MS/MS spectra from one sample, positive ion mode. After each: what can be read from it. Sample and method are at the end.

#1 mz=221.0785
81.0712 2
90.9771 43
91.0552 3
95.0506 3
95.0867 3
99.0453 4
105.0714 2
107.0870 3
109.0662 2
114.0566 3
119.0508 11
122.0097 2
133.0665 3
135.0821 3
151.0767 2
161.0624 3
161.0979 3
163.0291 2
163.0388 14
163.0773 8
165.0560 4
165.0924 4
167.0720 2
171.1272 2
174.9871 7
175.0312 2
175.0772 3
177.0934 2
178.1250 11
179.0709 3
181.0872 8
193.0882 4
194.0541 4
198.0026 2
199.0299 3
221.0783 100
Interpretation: Tentative composition C10H14NaO4+. This scan alone may not settle the call. Observed at 1.5 min.

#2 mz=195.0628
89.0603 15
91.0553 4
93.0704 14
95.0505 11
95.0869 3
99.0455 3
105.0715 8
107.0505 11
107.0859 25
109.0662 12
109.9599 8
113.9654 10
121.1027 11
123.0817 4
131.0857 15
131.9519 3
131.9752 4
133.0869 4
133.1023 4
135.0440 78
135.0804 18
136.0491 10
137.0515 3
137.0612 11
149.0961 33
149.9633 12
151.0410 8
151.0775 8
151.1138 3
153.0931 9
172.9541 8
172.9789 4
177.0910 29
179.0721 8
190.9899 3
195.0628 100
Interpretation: Tentative composition C8H12NaO4+. This scan alone may not settle the call. Observed at 1.5 min.

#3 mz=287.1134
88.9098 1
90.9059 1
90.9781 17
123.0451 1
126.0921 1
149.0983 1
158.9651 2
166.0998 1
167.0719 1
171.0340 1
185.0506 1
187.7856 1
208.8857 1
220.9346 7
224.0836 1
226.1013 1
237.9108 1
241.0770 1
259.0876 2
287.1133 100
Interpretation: Tentative composition C13H19O7+. This scan alone may not settle the call. Observed at 1.5 min.

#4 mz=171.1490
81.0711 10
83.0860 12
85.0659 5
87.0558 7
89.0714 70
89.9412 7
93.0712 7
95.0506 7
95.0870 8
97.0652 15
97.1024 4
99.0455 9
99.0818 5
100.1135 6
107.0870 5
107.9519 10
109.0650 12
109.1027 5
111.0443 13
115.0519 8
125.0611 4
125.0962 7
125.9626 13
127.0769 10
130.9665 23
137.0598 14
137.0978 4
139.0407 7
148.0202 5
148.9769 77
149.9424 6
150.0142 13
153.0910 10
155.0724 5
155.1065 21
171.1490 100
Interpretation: Tentative composition C9H19N2O+. Observed at 1.5 min.

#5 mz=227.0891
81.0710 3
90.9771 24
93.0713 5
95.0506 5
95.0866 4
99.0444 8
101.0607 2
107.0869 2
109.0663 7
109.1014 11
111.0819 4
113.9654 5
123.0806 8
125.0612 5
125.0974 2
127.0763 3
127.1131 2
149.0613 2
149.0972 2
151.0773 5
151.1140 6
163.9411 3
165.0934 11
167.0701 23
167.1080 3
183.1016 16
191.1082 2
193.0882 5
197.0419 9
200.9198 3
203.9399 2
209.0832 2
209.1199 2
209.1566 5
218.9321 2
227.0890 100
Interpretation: The ion is C9H16NaO5+. Another ion of the same compound would help confirm this. Observed at 1.6 min.

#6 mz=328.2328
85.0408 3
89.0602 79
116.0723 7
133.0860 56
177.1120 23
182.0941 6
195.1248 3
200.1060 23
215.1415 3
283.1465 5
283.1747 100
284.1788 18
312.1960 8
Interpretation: [M+NH4]+ of C14H30O7; best candidate, uncertain: CCOCCOCCOCCOCCOCCOCCO. Likely class: Organooxygen compounds. Confidence 0.60. Observed at 1.6 min.
Chance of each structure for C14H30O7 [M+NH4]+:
CCOCCOCCOCCOCCOCCOCCO (0.60)
other (0.40)
Peak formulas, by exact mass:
89.0602: C4H9O2+
133.0860: C6H13O3+
177.1120: C8H17O4+
283.1747: C12H27O7+

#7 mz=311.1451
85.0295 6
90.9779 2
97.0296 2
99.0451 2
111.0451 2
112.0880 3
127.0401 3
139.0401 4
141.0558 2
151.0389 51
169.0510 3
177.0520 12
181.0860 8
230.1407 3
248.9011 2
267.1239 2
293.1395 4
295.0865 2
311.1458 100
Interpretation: Tentative composition C14H24NaO6+. This scan alone may not settle the call. Confidence 0.73. Observed at 1.6 min.
Peak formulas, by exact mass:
111.0451: C6H7O2+
127.0401: C6H7O3+
139.0401: C7H7O3+
151.0389: C8H7O3+
177.0520: C8H10NaO3+
181.0860: C10H13O3+
311.1458: precursor

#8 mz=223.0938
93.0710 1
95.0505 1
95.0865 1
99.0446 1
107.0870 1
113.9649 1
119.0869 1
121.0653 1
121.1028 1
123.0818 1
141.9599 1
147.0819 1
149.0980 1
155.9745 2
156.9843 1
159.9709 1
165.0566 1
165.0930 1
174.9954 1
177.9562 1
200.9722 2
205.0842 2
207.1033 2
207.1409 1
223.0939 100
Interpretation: The ion is C10H16NaO4+. This scan alone may not settle the call. Observed at 1.6 min.

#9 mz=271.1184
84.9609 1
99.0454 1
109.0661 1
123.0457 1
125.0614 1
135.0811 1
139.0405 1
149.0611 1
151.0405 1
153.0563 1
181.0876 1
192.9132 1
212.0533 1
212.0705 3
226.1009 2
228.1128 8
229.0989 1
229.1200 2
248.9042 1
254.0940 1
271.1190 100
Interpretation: Precursor loses HNCO to 228.1128. Formula candidates: C14H15N4O2+ (25% of fragment height). If right, neutral C14H14N4O2, [M+H]+. If C14H15N4O2+: peaks explained: 228.1128 C13H14N3O+, 212.0705 C13H10NO2+, 135.0811 C9H11O+. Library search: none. Observed at 1.7 min.

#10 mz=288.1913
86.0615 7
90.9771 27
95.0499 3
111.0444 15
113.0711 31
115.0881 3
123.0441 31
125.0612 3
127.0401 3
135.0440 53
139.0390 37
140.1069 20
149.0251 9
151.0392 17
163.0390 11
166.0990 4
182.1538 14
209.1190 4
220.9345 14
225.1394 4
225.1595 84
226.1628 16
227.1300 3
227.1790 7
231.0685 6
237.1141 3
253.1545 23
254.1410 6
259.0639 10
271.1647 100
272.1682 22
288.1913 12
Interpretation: Ion C13H26N3O4+, likely [M+H]+ of C13H25N3O4; structure open. Likely class: Carboxylic acids and derivatives. Confidence 0.86. Observed at 1.7 min.
Chance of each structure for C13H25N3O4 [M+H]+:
Citrulline-C7:0, CCCCCCC(=O)NC(CCCNC(N)=O)C(=O)O (in silico) (0.10)
other (0.90)
Peak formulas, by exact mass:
111.0444: C6H7O2+
113.0711: C5H9N2O+
123.0441: C7H7O2+
135.0440: C8H7O2+
139.0390: C7H7O3+
140.1069: C8H14NO+
151.0392: C8H7O3+
182.1538: C11H20NO+
225.1595: C12H21N2O2+
253.1545: C13H21N2O3+
271.1647: C13H23N2O4+
288.1913: precursor

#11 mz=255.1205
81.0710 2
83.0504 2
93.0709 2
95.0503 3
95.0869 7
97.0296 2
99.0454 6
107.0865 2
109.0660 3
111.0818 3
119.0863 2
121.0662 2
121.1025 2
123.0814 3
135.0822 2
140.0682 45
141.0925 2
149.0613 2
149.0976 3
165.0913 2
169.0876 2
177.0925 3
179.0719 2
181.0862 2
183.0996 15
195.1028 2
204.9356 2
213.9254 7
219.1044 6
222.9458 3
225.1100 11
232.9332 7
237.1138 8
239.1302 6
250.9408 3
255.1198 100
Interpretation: Tentative composition C11H20NaO5+. The call may need more than this one scan. Observed at 1.7 min.

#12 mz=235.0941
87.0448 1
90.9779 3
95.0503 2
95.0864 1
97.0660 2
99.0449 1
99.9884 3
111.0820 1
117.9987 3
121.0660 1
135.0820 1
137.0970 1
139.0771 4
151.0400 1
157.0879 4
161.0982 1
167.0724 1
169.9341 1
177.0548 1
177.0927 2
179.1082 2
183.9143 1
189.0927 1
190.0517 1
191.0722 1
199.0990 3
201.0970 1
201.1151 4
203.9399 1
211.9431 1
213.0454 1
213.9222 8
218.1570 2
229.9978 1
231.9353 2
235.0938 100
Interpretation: The ion is C11H16NaO4+. This scan alone may not settle the call. Observed at 1.7 min.

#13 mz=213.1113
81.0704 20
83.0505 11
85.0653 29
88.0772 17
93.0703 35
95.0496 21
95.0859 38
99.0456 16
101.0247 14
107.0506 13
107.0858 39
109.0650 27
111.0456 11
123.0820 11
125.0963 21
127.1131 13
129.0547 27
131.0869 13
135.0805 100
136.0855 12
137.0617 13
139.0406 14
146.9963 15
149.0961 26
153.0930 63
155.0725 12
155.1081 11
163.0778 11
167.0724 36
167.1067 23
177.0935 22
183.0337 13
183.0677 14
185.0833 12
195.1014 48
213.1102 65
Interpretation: Precursor loses H2O to 195.1014, CH2O2 to 167.1067, CH2O2 + H2O to 149.0961, C5H8O4 to 81.0704. Small ions: 149.0961 C10H13O+, 135.0805 C9H11O+, 129.0547 C6H9O3+, 109.0650 C7H9O+, 107.0858 C8H11+, 95.0859 C7H11+, 95.0496 C6H7O+, 93.0703 C7H9+, 85.0653 C5H9O+, 81.0704 C6H9+. No confident formula. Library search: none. Observed at 1.7 min.

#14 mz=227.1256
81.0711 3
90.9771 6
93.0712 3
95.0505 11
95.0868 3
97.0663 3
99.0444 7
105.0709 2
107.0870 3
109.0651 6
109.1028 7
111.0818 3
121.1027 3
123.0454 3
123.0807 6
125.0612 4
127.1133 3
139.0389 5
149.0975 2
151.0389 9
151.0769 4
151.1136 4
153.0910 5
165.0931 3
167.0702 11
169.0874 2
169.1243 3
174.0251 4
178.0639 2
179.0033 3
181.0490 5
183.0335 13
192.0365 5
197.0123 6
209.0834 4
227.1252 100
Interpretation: Tentative composition C10H20NaO4+. The call may need more than this one scan. Observed at 1.8 min.

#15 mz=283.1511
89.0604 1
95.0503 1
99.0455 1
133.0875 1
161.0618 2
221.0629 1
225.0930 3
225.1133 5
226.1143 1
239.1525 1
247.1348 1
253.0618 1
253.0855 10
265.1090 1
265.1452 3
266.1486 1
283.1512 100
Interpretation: Tentative composition C13H24NaO5+. This scan alone may not settle the call. Observed at 1.8 min.

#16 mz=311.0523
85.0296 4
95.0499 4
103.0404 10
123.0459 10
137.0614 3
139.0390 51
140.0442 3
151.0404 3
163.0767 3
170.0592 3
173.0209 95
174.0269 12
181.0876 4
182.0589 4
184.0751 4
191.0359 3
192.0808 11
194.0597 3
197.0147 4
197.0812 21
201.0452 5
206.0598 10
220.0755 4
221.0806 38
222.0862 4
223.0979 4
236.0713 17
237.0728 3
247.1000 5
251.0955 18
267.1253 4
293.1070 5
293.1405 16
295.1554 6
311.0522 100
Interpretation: The ion is C15H12NaO6+. Another ion of the same compound would help confirm this. Observed at 1.8 min.

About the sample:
Source given for the study: drinking fountain
Instrument: Q Exactive
Preparation in this study: Swabs of drinking fountains extracted and analysed by untargeted LC-MS/MS on a Q Exactive.
Sample: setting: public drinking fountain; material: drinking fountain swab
Data set: Wide MS Course Human Habitat Group 5
